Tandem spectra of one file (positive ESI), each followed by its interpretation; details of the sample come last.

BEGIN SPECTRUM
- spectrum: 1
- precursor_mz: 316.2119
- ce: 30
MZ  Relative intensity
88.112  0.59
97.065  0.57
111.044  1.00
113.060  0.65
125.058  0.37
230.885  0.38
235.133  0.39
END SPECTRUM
Ion formula probably C16H30NO5+. (p = 0.69) The spectrum may be mixed. RT 0.3 min.
Assigned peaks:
235.133 C14H19O3+ (loss of C2H11NO2)
113.060 C6H9O2+
111.044 C6H7O2+
97.065 C6H9O+

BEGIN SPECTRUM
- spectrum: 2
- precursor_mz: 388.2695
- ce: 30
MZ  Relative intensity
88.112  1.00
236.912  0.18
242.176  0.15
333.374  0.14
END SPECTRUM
Ion formula probably C20H38NO6+. (p = 0.89) The spectrum may be mixed. RT 0.3 min.
Assigned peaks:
242.176 C13H24NO3+ (loss of C7H14O3)
88.112 C5H14N+

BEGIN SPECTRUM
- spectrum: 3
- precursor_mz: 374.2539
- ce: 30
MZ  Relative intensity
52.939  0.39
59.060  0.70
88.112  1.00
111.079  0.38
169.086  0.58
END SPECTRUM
Ion formula probably C19H36NO6+. A better scan would help confirm this. (p = 0.89) The spectrum may be mixed. RT 0.3 min.
Assigned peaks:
169.086 C9H13O3+
111.079 C7H11O+
88.112 C5H14N+

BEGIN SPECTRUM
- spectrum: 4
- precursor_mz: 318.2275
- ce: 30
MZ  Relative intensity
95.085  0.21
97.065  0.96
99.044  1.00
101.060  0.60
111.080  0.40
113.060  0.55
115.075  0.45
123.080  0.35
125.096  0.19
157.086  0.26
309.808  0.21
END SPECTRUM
Ion formula probably C16H32NO5+. (p = 0.83) The spectrum may be mixed. RT 0.3 min.
Assigned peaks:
157.086 C8H13O3+ (loss of C8H19NO2)
125.096 C8H13O+ (loss of C8H19NO4)
123.080 C8H11O+ (loss of C8H21NO4)
115.075 C6H11O2+
113.060 C6H9O2+
111.080 C7H11O+
101.060 C5H9O2+
99.044 C5H7O2+
97.065 C6H9O+
95.085 C7H11+

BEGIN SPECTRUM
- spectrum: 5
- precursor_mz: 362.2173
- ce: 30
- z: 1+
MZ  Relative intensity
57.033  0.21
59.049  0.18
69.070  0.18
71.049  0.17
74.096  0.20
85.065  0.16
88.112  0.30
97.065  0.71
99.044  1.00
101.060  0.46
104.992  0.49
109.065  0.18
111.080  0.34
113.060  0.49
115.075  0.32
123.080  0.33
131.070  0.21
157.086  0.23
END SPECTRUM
Ion formula probably C17H32NO7+. (p = 0.59). RT 0.3 min.
Assigned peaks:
157.086 C8H13O3+
131.070 C6H11O3+
123.080 C8H11O+
115.075 C6H11O2+
113.060 C6H9O2+
111.080 C7H11O+
109.065 C7H9O+
101.060 C5H9O2+
99.044 C5H7O2+
97.065 C6H9O+
85.065 C5H9O+
71.049 C4H7O+
69.070 C5H9+
59.049 C3H7O+
57.033 C3H5O+

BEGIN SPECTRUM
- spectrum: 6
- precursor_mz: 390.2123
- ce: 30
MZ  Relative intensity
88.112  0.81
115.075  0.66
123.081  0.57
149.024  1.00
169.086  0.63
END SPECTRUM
Ion formula probably C18H32NO8+. A better scan would help confirm this. (p = 0.83) The spectrum may be mixed. RT 0.3 min.
Assigned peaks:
169.086 C9H13O3+
149.024 C8H5O3+
123.081 C8H11O+
115.075 C6H11O2+
88.112 C5H14N+

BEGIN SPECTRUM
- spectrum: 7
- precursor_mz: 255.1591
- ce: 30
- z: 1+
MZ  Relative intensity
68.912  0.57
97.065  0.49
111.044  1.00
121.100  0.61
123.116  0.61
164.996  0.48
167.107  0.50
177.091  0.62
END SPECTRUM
Ion formula probably C14H23O4+. (p = 0.65) The spectrum may be mixed. RT 0.3 min.
Assigned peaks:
177.091 C11H13O2+ (loss of C3H10O2)
167.107 C10H15O2+ (loss of C4H8O2)
123.116 C9H15+ (loss of C5H8O4)
121.100 C9H13+ (loss of C5H10O4)
111.044 C6H7O2+ (loss of C8H16O2)
97.065 C6H9O+ (loss of C8H14O3)

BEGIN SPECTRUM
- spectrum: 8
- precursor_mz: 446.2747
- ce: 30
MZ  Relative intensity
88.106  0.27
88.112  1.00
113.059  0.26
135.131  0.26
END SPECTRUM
Ion formula probably C22H40NO8+. A better scan would help confirm this. (p = 0.79) The spectrum may be mixed. RT 0.3 min.
Assigned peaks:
113.059 C6H9O2+
88.112 C5H14N+

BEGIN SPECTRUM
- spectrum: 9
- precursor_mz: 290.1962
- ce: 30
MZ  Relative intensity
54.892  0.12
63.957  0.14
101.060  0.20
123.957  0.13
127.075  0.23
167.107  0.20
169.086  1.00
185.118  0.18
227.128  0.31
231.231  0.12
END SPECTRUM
Ion formula probably C14H28NO5+. The call may need more than this one scan. Much of the strong signal is not assigned to this ion. The spectrum may be mixed. RT 0.3 min.

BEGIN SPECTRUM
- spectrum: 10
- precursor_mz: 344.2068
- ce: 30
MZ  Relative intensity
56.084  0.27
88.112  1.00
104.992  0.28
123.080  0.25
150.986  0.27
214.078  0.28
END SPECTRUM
Ion formula probably C17H30NO6+. A better scan would help confirm this. (p = 0.83) The spectrum may be mixed. RT 0.3 min.
Assigned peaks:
123.080 C8H11O+
88.112 C5H14N+

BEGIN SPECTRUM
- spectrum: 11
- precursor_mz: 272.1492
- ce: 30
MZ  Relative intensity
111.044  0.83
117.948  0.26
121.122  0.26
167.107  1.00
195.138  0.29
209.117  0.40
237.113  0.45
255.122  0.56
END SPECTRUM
Ion formula probably C13H22NO5+. (p = 0.83). RT 0.3 min.
Assigned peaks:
255.122 C13H19O5+ (loss of NH3)
237.113 C13H17O4+ (loss of H2O + NH3)
209.117 C12H17O3+ (loss of CH5NO2)
195.138 C12H19O2+ (loss of CH3NO3)
167.107 C10H15O2+ (loss of C3H7NO3)
111.044 C6H7O2+ (loss of C7H15NO3)

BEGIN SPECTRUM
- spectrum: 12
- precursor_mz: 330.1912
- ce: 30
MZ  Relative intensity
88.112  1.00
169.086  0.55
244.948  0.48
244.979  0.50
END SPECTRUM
Ion formula probably C16H28NO6+. A better scan would help confirm this. (p = 0.83) The spectrum may be mixed. RT 0.3 min.
Assigned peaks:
169.086 C9H13O3+ (loss of C7H15NO3)
88.112 C5H14N+

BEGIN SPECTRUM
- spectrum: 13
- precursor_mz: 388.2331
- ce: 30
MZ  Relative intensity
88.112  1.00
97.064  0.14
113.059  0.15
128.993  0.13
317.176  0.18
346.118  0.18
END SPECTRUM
Ion formula probably C19H34NO7+. A better scan would help confirm this. (p = 0.83) The spectrum may be mixed. RT 0.3 min.
Assigned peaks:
113.059 C6H9O2+
97.064 C6H9O+
88.112 C5H14N+

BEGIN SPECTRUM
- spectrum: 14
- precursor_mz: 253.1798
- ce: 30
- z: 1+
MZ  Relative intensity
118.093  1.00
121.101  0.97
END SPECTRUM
Ion formula probably C15H25O3+. A better scan would help confirm this. The spectrum may be mixed. RT 0.3 min.

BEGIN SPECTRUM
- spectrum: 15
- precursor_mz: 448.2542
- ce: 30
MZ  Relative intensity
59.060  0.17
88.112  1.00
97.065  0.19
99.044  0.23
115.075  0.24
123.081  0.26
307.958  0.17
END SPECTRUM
Small ions: 115.075 C6H11O2+, 99.044 C5H7O2+, 97.065 C6H9O+, 88.112 C5H14N+, 59.060 C2H7N2+. The spectrum may be mixed. RT 0.3 min.

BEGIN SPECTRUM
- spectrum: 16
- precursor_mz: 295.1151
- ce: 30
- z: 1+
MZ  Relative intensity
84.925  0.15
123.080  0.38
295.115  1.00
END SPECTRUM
Ion C13H20NaO6+, likely [M+Na]+ of C13H20O6; structure open. This ion alone may not settle the call. (p = 0.86) The spectrum may be mixed. RT 0.3 min.
Assigned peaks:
295.115 C13H20NaO6+ precursor
123.080 C8H11O+ (loss of C5H9NaO5)

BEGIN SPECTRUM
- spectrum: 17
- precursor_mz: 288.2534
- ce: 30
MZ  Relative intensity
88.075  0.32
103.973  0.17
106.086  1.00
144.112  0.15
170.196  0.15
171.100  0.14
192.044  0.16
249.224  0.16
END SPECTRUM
Tentatively Lauryl diethanolamide, CCCCCCCCCCCC(=O)N(CCO)CCO or a related isomer (C16H33NO3, [M+H]+). (p = 0.65) The spectrum may be mixed. RT 0.3 min.
Assigned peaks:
106.086 C4H12NO2+ (loss of C12H22O)
88.075 C4H10NO+
Structure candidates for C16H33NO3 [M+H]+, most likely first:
0.47 Lauryl diethanolamide, CCCCCCCCCCCC(=O)N(CCO)CCO
0.53 other

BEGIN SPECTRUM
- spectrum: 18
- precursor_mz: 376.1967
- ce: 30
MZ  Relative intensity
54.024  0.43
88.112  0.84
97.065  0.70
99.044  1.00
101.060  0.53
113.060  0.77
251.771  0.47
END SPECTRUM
Ion formula probably C17H30NO8+. (p = 0.85) The spectrum may be mixed. RT 0.3 min.
Assigned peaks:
113.060 C6H9O2+
101.060 C5H9O2+
99.044 C5H7O2+
97.065 C6H9O+

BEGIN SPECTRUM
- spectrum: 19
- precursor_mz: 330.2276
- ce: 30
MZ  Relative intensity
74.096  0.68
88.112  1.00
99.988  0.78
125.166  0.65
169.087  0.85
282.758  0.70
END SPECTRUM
Ion formula probably C17H32NO5+. A better scan would help confirm this. The spectrum may be mixed. RT 0.3 min.

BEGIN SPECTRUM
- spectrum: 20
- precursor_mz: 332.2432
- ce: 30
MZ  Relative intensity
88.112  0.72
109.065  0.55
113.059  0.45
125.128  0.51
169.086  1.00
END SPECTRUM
Ion formula probably C17H34NO5+. A better scan would help confirm this. (p = 0.81) The spectrum may be mixed. RT 0.3 min.
Assigned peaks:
169.086 C9H13O3+ (loss of C8H21NO2)
113.059 C6H9O2+
109.065 C7H9O+
88.112 C5H14N+

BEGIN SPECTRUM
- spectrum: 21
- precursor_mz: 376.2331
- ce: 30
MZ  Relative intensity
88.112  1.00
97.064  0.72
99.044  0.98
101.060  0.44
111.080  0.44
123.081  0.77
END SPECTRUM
Ion formula probably C18H34NO7+. (p = 0.67). RT 0.3 min.
Assigned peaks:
123.081 C8H11O+
111.080 C7H11O+
101.060 C5H9O2+
99.044 C5H7O2+
97.064 C6H9O+
88.112 C5H14N+

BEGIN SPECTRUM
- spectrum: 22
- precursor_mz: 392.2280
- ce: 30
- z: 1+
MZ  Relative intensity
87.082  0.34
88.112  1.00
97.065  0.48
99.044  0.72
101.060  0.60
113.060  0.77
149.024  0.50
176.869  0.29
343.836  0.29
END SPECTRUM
Composition C18H34NO8+; not identified further. A better scan would help confirm this. (p = 0.97). RT 0.3 min.
Assigned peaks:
113.060 C6H9O2+
101.060 C5H9O2+
99.044 C5H7O2+
97.065 C6H9O+

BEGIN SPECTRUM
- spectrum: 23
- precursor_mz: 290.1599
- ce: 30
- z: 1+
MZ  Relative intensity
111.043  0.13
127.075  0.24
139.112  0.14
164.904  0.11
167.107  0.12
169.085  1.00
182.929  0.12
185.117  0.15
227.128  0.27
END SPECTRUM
Ion C13H24NO6+, likely [M+NH4]+ of C13H20O6; structure open. (p = 0.88). RT 0.3 min.
Assigned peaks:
227.128 C12H19O4+ (loss of CH5NO2)
185.117 C10H17O3+ (loss of C3H7NO3)
169.085 C9H13O3+ (loss of C4H11NO3)
167.107 C10H15O2+ (loss of C3H9NO4)
139.112 C9H15O+ (loss of C4H9NO5)
127.075 C7H11O2+ (loss of C6H13NO4)
111.043 C6H7O2+ (loss of C7H17NO4)
Structure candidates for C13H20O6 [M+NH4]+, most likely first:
0.05 6,8-dioxotridecanedioic acid, O=C(O)CCCCC(=O)CC(=O)CCCCC(=O)O
0.03 CCC1CC(=O)OC(C)CC(=O)OC(C)CC(=O)O1
0.03 CC(C)(CC(=O)CC(=O)CC(C)(C)C(=O)O)C(=O)O (in silico)
0.89 other

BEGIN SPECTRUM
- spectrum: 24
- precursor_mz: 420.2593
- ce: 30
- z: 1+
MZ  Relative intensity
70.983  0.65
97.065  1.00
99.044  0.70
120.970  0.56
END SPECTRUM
Ion formula probably C20H38NO8+. A better scan would help confirm this. (p = 0.83). RT 0.3 min.
Assigned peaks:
99.044 C5H7O2+
97.065 C6H9O+

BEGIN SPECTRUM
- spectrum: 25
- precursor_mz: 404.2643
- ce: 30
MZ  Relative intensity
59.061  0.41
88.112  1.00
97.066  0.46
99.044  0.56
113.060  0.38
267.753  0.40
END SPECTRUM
Ion formula probably C20H38NO7+. A better scan would help confirm this. (p = 0.88). RT 0.3 min.
Assigned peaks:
113.060 C6H9O2+
99.044 C5H7O2+
97.066 C6H9O+
88.112 C5H14N+

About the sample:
Species: Caenorhabditis elegans
Acquired on: Thermo Orbitrap ID-X Tribrid
This injection: method: positive mode lipidomics, C18; time: day 1 adult; genotype: osm-8(dr170) mutant; medium: NGM plates with OP50, 51 mM NaCl; material: whole worms (day 1 adults); sample source: C.Elegans tissue
Project: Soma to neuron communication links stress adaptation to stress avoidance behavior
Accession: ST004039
